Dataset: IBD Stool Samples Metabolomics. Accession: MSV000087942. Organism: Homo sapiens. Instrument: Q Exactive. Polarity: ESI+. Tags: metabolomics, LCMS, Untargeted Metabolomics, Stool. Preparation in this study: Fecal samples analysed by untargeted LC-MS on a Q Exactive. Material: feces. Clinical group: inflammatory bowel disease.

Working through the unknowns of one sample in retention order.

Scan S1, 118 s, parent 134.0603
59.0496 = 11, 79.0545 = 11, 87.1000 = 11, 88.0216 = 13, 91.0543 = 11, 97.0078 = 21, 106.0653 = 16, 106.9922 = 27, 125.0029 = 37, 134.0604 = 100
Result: Composition C8H8NO+; not identified further.

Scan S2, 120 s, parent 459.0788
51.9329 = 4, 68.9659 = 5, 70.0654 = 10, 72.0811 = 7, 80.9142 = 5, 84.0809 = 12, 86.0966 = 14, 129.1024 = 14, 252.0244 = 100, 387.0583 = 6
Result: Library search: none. No formula scored well. Small ions: 129.1024 C6H13N2O+, 86.0966 C5H12N+, 84.0809 C5H10N+, 72.0811 C4H10N+, 70.0654 C4H8N+.

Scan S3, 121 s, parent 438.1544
70.0655 = 10 C4H8N+, 154.0615 = 9 C6H8N3O2+, 164.0820 = 13 C8H10N3O+, 180.0407 = 77 C7H6N3O3+, 180.0770 = 17 C8H10N3O2+, 182.0928 = 18 C8H12N3O2+, 208.0721 = 94 C9H10N3O3+, 226.0822 = 30 C9H12N3O4+, 296.1161 = 18 C14H19ClN3O2+, 438.1541 = 100 C19H25ClN5O5+ (precursor)
Result: C19H25ClN5O5+; most likely C19H24ClN5O5 as [M+H]+. No structure assigned. Class: Diazinanes.

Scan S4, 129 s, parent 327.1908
70.0654 = 17 C4H8N+, 72.0811 = 15 C4H10N+, 86.0966 = 27 C5H12N+, 116.0708 = 43 C5H10NO2+, 120.0811 = 91 C8H10N+, 184.0432 = 41, 185.1653 = 20 C10H21N2O+, 210.1129 = 100 C11H16NO3+, 211.1165 = 16, 327.1920 = 17 C16H27N2O5+ (precursor)
Result: Tentative composition C16H27N2O5+.

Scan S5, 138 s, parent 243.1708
70.0654 = 12 C4H8N+, 84.0445 = 41 C4H6NO+, 86.0965 = 100 C5H12N+, 132.1022 = 48 C6H14NO2+, 154.1230 = 24 C9H16NO+ loss of C3H7NO2, 197.1291 = 33 C10H17N2O2+ loss of C2H6O, 208.1335 = 79 C12H18NO2+ loss of H2O + NH3, 209.1371 = 11, 225.1601 = 16 C12H21N2O2+ loss of H2O, 243.1699 = 19 C12H23N2O3+ (precursor)
Result: C12H23N2O3+; most likely C12H22N2O3 as [M+H]+. No structure assigned. Class: Carboxylic acids and derivatives. A better scan would help confirm this.

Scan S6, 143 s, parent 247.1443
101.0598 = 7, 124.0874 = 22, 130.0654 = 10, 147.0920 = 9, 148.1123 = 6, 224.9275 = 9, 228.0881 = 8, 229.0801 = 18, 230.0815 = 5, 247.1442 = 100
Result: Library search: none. No formula scored well. Small ions: 148.1123 C10H14N+, 147.0920 C9H11N2+, 130.0654 C9H8N+, 124.0874 C6H10N3+, 101.0598 C5H9O2+. Commonly read as 130.0654 (indole methylene), though other structures fit.

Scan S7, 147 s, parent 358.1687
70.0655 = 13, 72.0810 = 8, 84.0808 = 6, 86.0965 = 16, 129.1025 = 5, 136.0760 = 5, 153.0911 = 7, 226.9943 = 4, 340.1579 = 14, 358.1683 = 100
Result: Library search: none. Tentative formulas, best first: C17H28NO5S+ (75% of fragment height). Losses from the precursor: H2O to 340.1579. Small ions: 136.0760 C8H10NO+, 129.1025 C6H13N2O+, 86.0965 C5H12N+, 84.0808 C5H10N+, 72.0810 C4H10N+, 70.0655 C4H8N+. Commonly read as 136.0760 (tyrosine immonium), 86.0965 (leucine or isoleucine immonium), 84.0808 (lysine or pipecolate immonium), though other structures fit.

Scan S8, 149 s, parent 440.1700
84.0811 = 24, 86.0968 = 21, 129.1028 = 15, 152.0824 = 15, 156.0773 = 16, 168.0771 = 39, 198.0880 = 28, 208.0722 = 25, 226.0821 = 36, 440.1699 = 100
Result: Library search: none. Tentative formulas, best first: C16H30N3O9S+ (100% of fragment height). If C16H30N3O9S+: main product ions: 226.0821 C9H12N3O4+, 208.0722 C9H10N3O3+, 198.0880 C8H12N3O3+, 168.0771 C7H10N3O2+, 156.0773 C6H10N3O2+, 152.0824 C7H10N3O+, 129.1028 C6H13N2O+, 86.0968 C5H12N+, 84.0811 C5H10N+.

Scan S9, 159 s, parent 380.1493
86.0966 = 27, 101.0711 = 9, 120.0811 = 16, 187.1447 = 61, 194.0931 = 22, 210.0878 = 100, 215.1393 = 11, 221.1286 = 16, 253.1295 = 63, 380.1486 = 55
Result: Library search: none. Tentative formulas, best first: C14H26N3O7S+ (97% of fragment height). Small ions: 120.0811 C8H10N+, 101.0711 C4H9N2O+, 86.0966 C5H12N+. Commonly read as 120.0811 (phenylalanine immonium), 86.0966 (leucine or isoleucine immonium), though other structures fit.

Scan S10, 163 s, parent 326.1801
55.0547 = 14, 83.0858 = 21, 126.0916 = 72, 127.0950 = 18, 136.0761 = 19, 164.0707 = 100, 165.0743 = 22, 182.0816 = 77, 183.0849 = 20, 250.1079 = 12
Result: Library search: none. No formula scored well. Small ions: 136.0761 C8H10NO+, 126.0916 C7H12NO+, 83.0858 C6H11+, 55.0547 C4H7+. Commonly read as 136.0761 (tyrosine immonium), though other structures fit.

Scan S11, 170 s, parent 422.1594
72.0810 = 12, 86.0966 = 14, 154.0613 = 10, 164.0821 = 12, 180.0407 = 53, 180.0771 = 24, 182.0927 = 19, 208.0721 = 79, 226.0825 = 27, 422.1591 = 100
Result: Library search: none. Tentative formulas, best first: C16H28N3O8S+ (92% of fragment height). The first would be C16H27N3O8S as [M+H]+. If C16H28N3O8S+: assigned ions: 226.0825 C9H12N3O4+, 208.0721 C9H10N3O3+, 182.0927 C8H12N3O2+, 180.0771 C8H10N3O2+, 180.0407 C7H6N3O3+, 164.0821 C8H10N3O+, 154.0613 C6H8N3O2+, 86.0966 C5H12N+, 72.0810 C4H10N+.

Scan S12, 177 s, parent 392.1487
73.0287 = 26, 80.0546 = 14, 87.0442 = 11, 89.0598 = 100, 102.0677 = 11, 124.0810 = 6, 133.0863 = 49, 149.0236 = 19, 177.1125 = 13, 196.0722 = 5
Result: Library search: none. Tentative formulas, best first: C15H26N3O7S+ (79% of fragment height); C23H22NO5+ (72% of fragment height). Small ions: 133.0863 C6H13O3+, 89.0598 C4H9O2+, 87.0442 C4H7O2+, 73.0287 C3H5O2+. Commonly read as 133.0863 (polyethylene glycol unit), 89.0598 (polyethylene glycol unit), though other structures fit.

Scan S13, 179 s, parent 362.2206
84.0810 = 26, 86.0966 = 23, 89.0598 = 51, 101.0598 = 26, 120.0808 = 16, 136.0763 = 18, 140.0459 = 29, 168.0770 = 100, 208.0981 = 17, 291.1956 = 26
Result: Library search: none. No formula scored well. Small ions: 168.0770 C7H10N3O2+, 140.0459 C5H6N3O2+, 136.0763 C8H10NO+, 120.0808 C8H10N+, 101.0598 C5H9O2+, 89.0598 C4H9O2+, 86.0966 C5H12N+, 84.0810 C5H10N+. Commonly read as 136.0763 (tyrosine immonium), 120.0808 (phenylalanine immonium), 89.0598 (polyethylene glycol unit), though other structures fit.

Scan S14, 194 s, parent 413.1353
180.1021 = 10 C10H14NO2+, 192.0812 = 100 C14H10N+, 193.0846 = 14, 194.0970 = 26 C14H12N+, 220.0759 = 58 C15H10NO+, 221.0793 = 10, 237.1024 = 60 C15H13N2O+, 238.1059 = 10, 303.1131 = 11 C19H15N2O2+, 395.1241 = 8 C21H19N2O6+ loss of H2O
Result: Tentatively carbamazepine N-glucuronide, O=C(O)C1OC(NC(=O)N2c3ccccc3C=Cc3ccccc32)C(O)C(O)C1O (C21H20N2O7, [M+H]+). Class: Benzazepines.
Structure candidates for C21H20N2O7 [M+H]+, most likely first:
carbamazepine N-glucuronide, O=C(O)C1OC(NC(=O)N2c3ccccc3C=Cc3ccccc32)C(O)C(O)C1O (0.54)
O=C(O)C1OC(O)C(NC(=O)N2c3ccccc3C=Cc3ccccc32)C(O)C1O (in silico) (0.03)
none of these (0.43)

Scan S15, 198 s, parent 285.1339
125.0601 = 23 C7H9O2+, 165.0547 = 36 C9H9O3+, 167.0705 = 32 C9H11O3+, 189.0915 = 23 C12H13O2+ loss of C2H8O4, 207.1021 = 100 C12H15O3+ loss of C2H6O3, 211.0602 = 31 C10H11O5+ loss of C4H10O, 221.1171 = 24 C13H17O3+ loss of CH2O2 + H2O, 249.1127 = 44 C14H17O4+ loss of 2 H2O, 267.1228 = 23 C14H19O5+ loss of H2O, 268.1442 = 94
Result: Tentative composition C14H21O6+.
Structure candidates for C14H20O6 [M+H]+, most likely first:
Cc1c(CCCC(C)O)oc(CCC(=O)O)c1C(=O)O (0.14)
none of these (0.86)

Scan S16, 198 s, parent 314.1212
107.0493 = 5 C7H7O+, 123.0444 = 4, 133.0651 = 20 C9H9O+, 186.0555 = 100 C11H8NO2+, 187.0591 = 13, 227.1182 = 4, 239.0915 = 4, 270.0583 = 8 C15H12NO2S+ loss of C3H8, 270.1127 = 3, 272.0742 = 6 C15H14NO2S+ loss of C3H6
Result: Tentative composition C18H20NO2S+.
Structure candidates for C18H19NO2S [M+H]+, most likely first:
CNCCC(Oc1ccc(O)c2ccccc12)c1cccs1 (0.23)
CNCCC(Oc1cccc2c(O)cccc12)c1cccs1 (0.10)
CNCCC(Oc1cccc2cc(O)ccc12)c1cccs1 (0.08)
none of these (0.59)

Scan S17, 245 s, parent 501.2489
67.0546 = 20 C5H7+, 81.0337 = 14 C5H5O+, 95.0492 = 100 C6H7O+, 95.0856 = 20 C7H11+, 119.0859 = 17 C9H11+, 133.1015 = 16 C10H13+, 199.1126 = 18 C14H15O+, 363.1950 = 16 C24H27O3+, 381.2051 = 35, 399.2160 = 17
Result: Tentative composition C28H37O8+.

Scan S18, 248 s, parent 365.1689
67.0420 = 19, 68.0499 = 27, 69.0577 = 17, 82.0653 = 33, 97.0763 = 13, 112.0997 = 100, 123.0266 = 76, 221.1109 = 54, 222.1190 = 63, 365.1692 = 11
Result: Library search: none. Tentative formulas, best first: C22H25N2OS+ (83% of fragment height). The first would be C22H24N2OS as [M+H]+. If C22H25N2OS+: main product ions: 221.1109 C12H17N2S+, 123.0266 C7H7S+, 97.0763 C5H9N2+, 82.0653 C5H8N+, 68.0499 C4H6N+.

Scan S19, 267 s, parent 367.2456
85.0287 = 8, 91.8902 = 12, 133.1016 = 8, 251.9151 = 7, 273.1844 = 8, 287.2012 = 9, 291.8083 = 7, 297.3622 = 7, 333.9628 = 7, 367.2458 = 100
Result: Composition C19H36NaO5+; not identified further. Another ion of the same compound would help confirm this.

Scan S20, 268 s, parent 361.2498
90.9767 = 15, 91.8890 = 4, 109.1013 = 5 C8H13+, 158.9642 = 6, 166.1229 = 38 C10H16NO+, 208.1337 = 100 C12H18NO2+, 209.1369 = 14, 343.2383 = 3, 361.2488 = 66 C21H33N2O3+ (precursor)
Result: C21H33N2O3+; most likely C21H32N2O3 as [M+H]+. No structure assigned.
Structure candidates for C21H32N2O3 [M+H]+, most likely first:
O=C(CN1CC2(CCCCC2)CC1=O)CN1CC2(CCCCC2)CC1=O (in silico) (0.13)
none of these (0.87)

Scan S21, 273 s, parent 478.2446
69.0704 = 9 C5H9+, 81.0702 = 15 C6H9+, 95.0857 = 17 C7H11+, 109.1015 = 12 C8H13+, 137.0601 = 100 C8H9O2+, 163.0755 = 56 C10H11O2+, 165.0917 = 17 C10H13O2+, 177.0917 = 13 C11H13O2+, 217.1227 = 22 C14H17O2+, 341.1753 = 14 C21H25O4+
Result: Tentatively Diacetoxy-1,7-bis-(4-hydroxy-3-methoxy-phenyl)heptane, COc1cc(CCC(CC(CCc2ccc(O)c(OC)c2)OC(C)=O)OC(C)=O)ccc1O (C25H32O8, [M+NH4]+). Class: Diarylheptanoids.
Structure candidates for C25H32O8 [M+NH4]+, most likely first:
Diacetoxy-1,7-bis-(4-hydroxy-3-methoxy-phenyl)heptane, COc1cc(CCC(CC(CCc2ccc(O)c(OC)c2)OC(C)=O)OC(C)=O)ccc1O (0.55)
none of these (0.45)

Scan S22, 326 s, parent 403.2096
90.9768 = 2, 137.0602 = 40 C8H9O2+, 138.0635 = 4, 159.0418 = 6 C8H8NaO2+, 163.0754 = 24 C10H11O2+, 177.0913 = 6 C11H13O2+, 261.1851 = 7 C17H25O2+, 283.1669 = 3 C17H24NaO2+, 343.1885 = 8 C19H28NaO4+ loss of C2H4O2, 403.2093 = 100 C21H32NaO6+ (precursor)
Result: Likely Diacetoxy-6-gingerdiol, CCCCCC(CC(CCc1ccc(O)c(OC)c1)OC(C)=O)OC(C)=O or a close isomer (C21H32O6, [M+Na]+). Class: Fatty Acyls.
Structure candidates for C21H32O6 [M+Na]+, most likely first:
Diacetoxy-6-gingerdiol, CCCCCC(CC(CCc1ccc(O)c(OC)c1)OC(C)=O)OC(C)=O (0.75)
none of these (0.25)

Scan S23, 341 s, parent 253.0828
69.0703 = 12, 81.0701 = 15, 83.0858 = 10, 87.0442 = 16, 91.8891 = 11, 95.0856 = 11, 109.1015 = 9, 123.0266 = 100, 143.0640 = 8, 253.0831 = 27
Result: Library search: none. Tentative formulas, best first: C12H17N2S2+ (72% of fragment height). Small ions: 109.1015 C8H13+, 95.0856 C7H11+, 87.0442 C4H7O2+, 83.0858 C6H11+, 81.0701 C6H9+, 69.0703 C5H9+.

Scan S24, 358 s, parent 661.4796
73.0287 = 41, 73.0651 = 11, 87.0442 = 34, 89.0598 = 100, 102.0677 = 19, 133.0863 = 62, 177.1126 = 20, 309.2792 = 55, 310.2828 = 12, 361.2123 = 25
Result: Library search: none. No formula scored well. Small ions: 133.0863 C6H13O3+, 89.0598 C4H9O2+, 87.0442 C4H7O2+, 73.0651 C4H9O+, 73.0287 C3H5O2+. Commonly read as 133.0863 (polyethylene glycol unit), 89.0598 (polyethylene glycol unit), though other structures fit.

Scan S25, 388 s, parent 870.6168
67.0546 = 19 C5H7+, 81.0700 = 22 C6H9+, 83.0858 = 11 C6H11+, 87.0442 = 9 C4H7O2+, 89.0598 = 62 C4H9O2+, 95.0856 = 21 C7H11+, 133.0862 = 37 C6H13O3+, 177.1125 = 9 C8H17O4+, 307.2632 = 100 C20H35O2+, 308.2665 = 12
Result: Tentative composition C44H88NO15+.
Structure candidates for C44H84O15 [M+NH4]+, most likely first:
CCCCCC=CCC=CCCCCCCCC(=O)OCCOCCOCCOCCOCCOCCOCCOCCOCCOCCOCCOCCOCCO (in silico) (0.14)
none of these (0.86)

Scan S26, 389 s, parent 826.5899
67.0546 = 13 C5H7+, 69.0702 = 9 C5H9+, 81.0701 = 21 C6H9+, 87.0441 = 7 C4H7O2+, 89.0598 = 41 C4H9O2+, 95.0855 = 20 C7H11+, 133.0863 = 23 C6H13O3+, 177.1122 = 7 C8H17O4+, 307.2631 = 100 C20H35O2+, 308.2670 = 19
Result: C42H84NO14+; most likely C42H80O14 as [M+NH4]+. No structure assigned.
Structure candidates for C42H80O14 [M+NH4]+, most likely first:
CCCCCC=CCC=CCCCCCCCC(=O)OCCOCCOCCOCCOCCOCCOCCOCCOCCOCCOCCOCCO (in silico) (0.18)
none of these (0.82)
